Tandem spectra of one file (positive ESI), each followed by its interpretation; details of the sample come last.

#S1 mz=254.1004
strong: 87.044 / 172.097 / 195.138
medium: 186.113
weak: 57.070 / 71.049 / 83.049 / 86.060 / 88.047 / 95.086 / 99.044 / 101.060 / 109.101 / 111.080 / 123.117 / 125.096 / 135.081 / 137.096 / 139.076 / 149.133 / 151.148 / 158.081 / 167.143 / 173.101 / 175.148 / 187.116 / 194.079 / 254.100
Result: Likely formula C10H17NO5 ([M+Na]+, ion C10H17NNaO5+). (p = 0.74). Observed at 3.2 min.
Structure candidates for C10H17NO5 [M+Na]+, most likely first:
- 2-[acetyl(2-acetyloxyethyl)amino]ethyl acetate, CC(=O)OCCN(CCOC(C)=O)C(C)=O: 38%
- none of these: 62%
Peaks:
- 57.070 C4H9+
- 71.049 C4H7O+
- 83.049 C5H7O+
- 87.044 C4H7O2+
- 95.086 C7H11+
- 101.060 C5H9O2+
- 109.101 C8H13+
- 137.096 C9H13O+
- 139.076 C8H11O2+
- 172.097 C8H14NO3+ loss of C2H3NaO2
- 186.113 C9H16NO3+ loss of CHNaO2
- 194.079 C8H13NNaO3+ loss of C2H4O2
- 254.100 precursor

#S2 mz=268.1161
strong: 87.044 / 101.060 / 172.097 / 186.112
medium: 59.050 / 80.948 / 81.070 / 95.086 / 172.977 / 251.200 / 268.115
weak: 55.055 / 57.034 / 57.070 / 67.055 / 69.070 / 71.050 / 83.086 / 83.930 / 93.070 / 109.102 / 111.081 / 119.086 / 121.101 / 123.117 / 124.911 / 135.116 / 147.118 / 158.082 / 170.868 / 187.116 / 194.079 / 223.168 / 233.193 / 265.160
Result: Low-mass fragments fit 158.082 C7H12NO3+, 135.116 C10H15+, 123.117 C9H15+, 109.102 C8H13+, 101.060 C5H9O2+, 95.086 C7H11+, 87.044 C4H7O2+, 83.086 C6H11+, 81.070 C6H9+, 71.050 C4H7O+, 69.070 C5H9+, 67.055 C5H7+, 59.050 C3H7O+, 57.070 C4H9+, 57.034 C3H5O+. No confident formula. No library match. Observed at 3.2 min.

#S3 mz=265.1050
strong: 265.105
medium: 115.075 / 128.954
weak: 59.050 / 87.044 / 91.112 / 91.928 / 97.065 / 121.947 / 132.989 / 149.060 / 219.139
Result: Low-mass fragments fit 115.075 C6H11O2+, 87.044 C4H7O2+, 59.050 C3H7O+. No confident formula. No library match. Observed at 3.2 min.

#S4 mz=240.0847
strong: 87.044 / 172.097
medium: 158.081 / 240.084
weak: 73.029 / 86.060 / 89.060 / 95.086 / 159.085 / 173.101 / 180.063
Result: Likely formula C9H15NO5 ([M+Na]+, ion C9H15NNaO5+). Another ion of the same compound would help confirm this. (p = 0.76). Observed at 3.2 min.
Peaks:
- 86.060 C4H8NO+
- 87.044 C4H7O2+
- 158.081 C7H12NO3+ loss of C2H3NaO2
- 172.097 C8H14NO3+ loss of CHNaO2
- 240.084 precursor

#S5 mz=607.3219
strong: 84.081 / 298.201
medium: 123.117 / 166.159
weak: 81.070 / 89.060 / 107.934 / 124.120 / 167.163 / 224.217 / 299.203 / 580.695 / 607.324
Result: Low-mass fragments fit 166.159 C11H20N+, 123.117 C9H15+, 84.081 C5H10N+. Commonly read as 84.081 (lysine or pipecolate immonium), though other structures fit. Ranked ion formulas (unconfirmed): C31H47N2O10+ 0.09. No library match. Observed at 3.2 min.

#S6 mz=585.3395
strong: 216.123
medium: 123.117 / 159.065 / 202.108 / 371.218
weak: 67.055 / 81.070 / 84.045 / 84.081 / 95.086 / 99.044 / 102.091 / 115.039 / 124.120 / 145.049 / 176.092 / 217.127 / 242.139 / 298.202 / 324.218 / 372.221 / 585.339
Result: Ion formula probably C29H49N2O10+. (p = 0.58). Observed at 3.2 min.
Peaks:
- 81.070 C6H9+
- 84.045 C4H6NO+
- 84.081 C5H10N+
- 99.044 C5H7O2+
- 102.091 C5H12NO+
- 115.039 C5H7O3+
- 123.117 C9H15+
- 159.065 C7H11O4+
- 202.108 C9H16NO4+
- 216.123 C10H18NO4+
- 324.218 C18H30NO4+
- 371.218 C18H31N2O6+
- 585.339 precursor

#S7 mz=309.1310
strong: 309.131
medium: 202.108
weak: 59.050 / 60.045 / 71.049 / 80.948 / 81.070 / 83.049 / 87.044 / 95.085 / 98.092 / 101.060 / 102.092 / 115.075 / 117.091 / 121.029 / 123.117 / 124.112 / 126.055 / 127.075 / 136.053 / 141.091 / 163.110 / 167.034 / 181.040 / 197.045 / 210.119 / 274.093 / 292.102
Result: Neutral losses: H2O + NH3 to 274.093. Low-mass fragments fit 126.055 C6H8NO2+, 124.112 C8H14N+, 123.117 C9H15+, 117.091 C6H13O2+, 102.092 C5H12NO+, 95.085 C7H11+, 87.044 C4H7O2+, 83.049 C5H7O+, 81.070 C6H9+, 71.049 C4H7O+, 60.045 C2H6NO+, 59.050 C3H7O+. No confident formula. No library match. Observed at 3.3 min.

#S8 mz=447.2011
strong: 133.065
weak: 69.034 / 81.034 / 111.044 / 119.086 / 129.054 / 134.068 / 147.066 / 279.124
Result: Likely formula C24H30O8 ([M+H]+, ion C24H31O8+). Likely class: Benzene and substituted derivatives. (p = 0.89). Observed at 3.3 min.
Peaks:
- 69.034 C4H5O+
- 119.086 C9H11+
- 133.065 C9H9O+
- 147.066 C6H11O4+

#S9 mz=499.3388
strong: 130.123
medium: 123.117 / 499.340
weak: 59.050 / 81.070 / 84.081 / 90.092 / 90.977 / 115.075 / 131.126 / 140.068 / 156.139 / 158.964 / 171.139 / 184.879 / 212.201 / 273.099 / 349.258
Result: Low-mass fragments fit 130.123 C7H16NO+, 123.117 C9H15+, 84.081 C5H10N+, 59.050 C3H7O+. Ranked ion formulas (unconfirmed): C26H47N2O7+ 0.30. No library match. Observed at 3.3 min.

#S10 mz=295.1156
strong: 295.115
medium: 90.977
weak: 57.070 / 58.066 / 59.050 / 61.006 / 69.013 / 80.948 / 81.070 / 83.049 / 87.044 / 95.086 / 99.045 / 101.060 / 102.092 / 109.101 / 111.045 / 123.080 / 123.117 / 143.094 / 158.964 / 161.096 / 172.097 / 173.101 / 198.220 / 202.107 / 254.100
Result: Ion formula probably C13H20NaO6+. Another ion of the same compound would help confirm this. Observed at 3.3 min.

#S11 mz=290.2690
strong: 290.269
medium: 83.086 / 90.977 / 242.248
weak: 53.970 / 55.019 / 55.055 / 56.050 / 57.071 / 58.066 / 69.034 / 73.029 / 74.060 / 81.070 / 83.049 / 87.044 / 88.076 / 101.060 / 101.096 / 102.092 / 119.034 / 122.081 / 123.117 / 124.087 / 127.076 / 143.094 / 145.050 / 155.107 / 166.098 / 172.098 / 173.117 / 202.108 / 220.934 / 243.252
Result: Ion formula probably C16H36NO3+. Another ion of the same compound would help confirm this. (p = 0.75). Observed at 3.3 min.
Peaks:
- 55.019 C3H3O+
- 55.055 C4H7+
- 56.050 C3H6N+
- 57.071 C4H9+
- 58.066 C3H8N+
- 69.034 C4H5O+
- 73.029 C3H5O2+
- 74.060 C3H8NO+
- 81.070 C6H9+
- 83.049 C5H7O+
- 83.086 C6H11+
- 87.044 C4H7O2+
- 88.076 C4H10NO+
- 101.060 C5H9O2+
- 101.096 C6H13O+
- 102.092 C5H12NO+
- 122.081 C4H12NO3+
- 123.117 C9H15+
- 127.076 C7H11O2+
- 155.107 C9H15O2+
- 242.248 C15H32NO+ loss of CH4O2
- 290.269 precursor

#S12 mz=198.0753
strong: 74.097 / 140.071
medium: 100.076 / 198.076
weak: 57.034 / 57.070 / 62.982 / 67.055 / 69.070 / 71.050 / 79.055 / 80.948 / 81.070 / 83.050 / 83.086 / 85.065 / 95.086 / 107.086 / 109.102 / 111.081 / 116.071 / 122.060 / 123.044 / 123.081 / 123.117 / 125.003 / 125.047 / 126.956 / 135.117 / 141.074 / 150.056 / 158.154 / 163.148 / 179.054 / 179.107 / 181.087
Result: Likely formula C9H11NO4 ([M+H]+, ion C9H12NO4+). (p = 0.77). Observed at 3.3 min.
Peaks:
- 67.055 C5H7+
- 69.070 C5H9+
- 71.050 C4H7O+
- 81.070 C6H9+
- 95.086 C7H11+
- 100.076 C5H10NO+ loss of C4H2O3
- 107.086 C8H11+ loss of CHNO4
- 122.060 C7H8NO+ loss of C2H4O3
- 123.044 C7H7O2+ loss of C2H5NO2
- 140.071 C7H10NO2+ loss of C2H2O2
- 198.076 precursor

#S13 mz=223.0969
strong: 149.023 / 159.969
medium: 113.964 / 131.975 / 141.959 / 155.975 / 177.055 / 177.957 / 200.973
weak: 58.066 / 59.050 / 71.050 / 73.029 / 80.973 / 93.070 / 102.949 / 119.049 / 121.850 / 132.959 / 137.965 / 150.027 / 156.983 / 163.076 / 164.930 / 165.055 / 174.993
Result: Diethyl phthalate, CCOC(=O)c1ccccc1C(=O)OCC; C12H14O4, [M+H]+. No standard was run. Much of the strong signal is not assigned to this ion. Observed at 3.4 min.

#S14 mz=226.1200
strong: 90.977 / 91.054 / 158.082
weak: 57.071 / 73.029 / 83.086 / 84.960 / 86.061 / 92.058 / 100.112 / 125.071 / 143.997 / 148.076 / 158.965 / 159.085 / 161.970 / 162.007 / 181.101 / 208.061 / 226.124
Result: Low-mass fragments fit 158.082 C7H12NO3+, 100.112 C6H14N+, 91.054 C7H7+, 73.029 C3H5O2+. Commonly read as 91.054 (benzyl or tropylium), though other structures fit. No confident formula. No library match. Observed at 3.4 min.

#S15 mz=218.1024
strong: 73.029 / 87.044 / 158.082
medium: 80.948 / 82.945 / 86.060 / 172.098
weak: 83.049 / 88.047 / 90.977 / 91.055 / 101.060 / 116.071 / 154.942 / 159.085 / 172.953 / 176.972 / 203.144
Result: Likely formula C9H15NO5 ([M+H]+, ion C9H16NO5+). (p = 0.82). Observed at 3.4 min.
Peaks:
- 73.029 C3H5O2+
- 86.060 C4H8NO+
- 87.044 C4H7O2+
- 116.071 C5H10NO2+
- 158.082 C7H12NO3+ loss of C2H4O2
- 172.098 C8H14NO3+ loss of CH2O2

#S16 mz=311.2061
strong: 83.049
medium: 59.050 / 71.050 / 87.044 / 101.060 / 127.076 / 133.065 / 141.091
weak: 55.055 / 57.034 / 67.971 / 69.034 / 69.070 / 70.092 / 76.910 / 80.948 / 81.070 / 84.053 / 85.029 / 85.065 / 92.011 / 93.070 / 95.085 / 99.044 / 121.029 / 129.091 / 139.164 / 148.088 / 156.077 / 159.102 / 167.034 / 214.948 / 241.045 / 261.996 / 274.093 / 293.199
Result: Ion formula probably C14H31O7+. (p = 0.64). Observed at 3.4 min.
Structure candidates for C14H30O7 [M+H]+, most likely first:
- CC(O)COCC(CO)(COCC(C)O)COCC(C)O: 15%
- none of these: 85%
Peaks:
- 57.034 C3H5O+
- 59.050 C3H7O+
- 71.050 C4H7O+
- 81.070 C6H9+
- 83.049 C5H7O+
- 87.044 C4H7O2+
- 99.044 C5H7O2+
- 101.060 C5H9O2+
- 127.076 C7H11O2+
- 129.091 C7H13O2+
- 133.065 C9H9O+
- 141.091 C8H13O2+
- 159.102 C8H15O3+

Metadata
Mass spectrometer: Q Exactive
Study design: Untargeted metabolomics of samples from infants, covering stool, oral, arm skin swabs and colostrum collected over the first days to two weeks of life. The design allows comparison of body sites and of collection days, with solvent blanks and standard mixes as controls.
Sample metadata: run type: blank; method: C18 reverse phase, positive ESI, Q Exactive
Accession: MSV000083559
